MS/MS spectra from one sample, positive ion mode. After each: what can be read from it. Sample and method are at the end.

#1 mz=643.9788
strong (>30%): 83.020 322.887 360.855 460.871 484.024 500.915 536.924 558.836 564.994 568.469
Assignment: Reads as inorganic or metal-containing ion. It comes off at 1.9 min.

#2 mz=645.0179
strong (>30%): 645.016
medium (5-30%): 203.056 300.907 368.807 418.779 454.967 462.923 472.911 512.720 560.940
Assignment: Reads as inorganic or metal-containing ion. It comes off at 1.6 min.

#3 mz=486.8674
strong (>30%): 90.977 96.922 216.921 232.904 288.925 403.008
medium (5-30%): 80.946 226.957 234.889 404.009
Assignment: Reads as inorganic or metal-containing ion. It comes off at 0.2 min.

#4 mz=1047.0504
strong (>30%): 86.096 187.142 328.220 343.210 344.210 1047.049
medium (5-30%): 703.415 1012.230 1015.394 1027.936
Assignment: Fragments with one fitting formula: 86.096 C5H12N+. It comes off at 3.3 min.

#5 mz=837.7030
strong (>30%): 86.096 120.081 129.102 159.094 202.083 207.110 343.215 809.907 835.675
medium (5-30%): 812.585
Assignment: Fragments with one fitting formula: 129.102 C6H13N2O+, 120.081 C8H10N+. It comes off at 3.6 min.

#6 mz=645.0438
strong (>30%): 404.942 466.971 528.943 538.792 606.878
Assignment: Reads as inorganic or metal-containing ion. It comes off at 1.8 min.

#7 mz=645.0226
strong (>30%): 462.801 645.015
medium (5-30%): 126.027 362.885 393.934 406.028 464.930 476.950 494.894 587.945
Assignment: Reads as inorganic or metal-containing ion. It comes off at 1.0 min.

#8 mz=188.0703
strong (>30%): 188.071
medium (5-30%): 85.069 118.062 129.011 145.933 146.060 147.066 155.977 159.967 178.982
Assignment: Ion formula probably C11H10NO2+. It comes off at 1.2 min.

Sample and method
Organism or sample type: Homo sapiens
Acquired on: maXis
Preparation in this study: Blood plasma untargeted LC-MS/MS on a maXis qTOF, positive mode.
Material: blood plasma
Clinical group: before antibiotics
Treatment: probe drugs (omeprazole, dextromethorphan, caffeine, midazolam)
Method: LC-MS/MS positive mode maXis
Time: 300 min after dosing
Dataset: INN - Drug Metabolism Blood
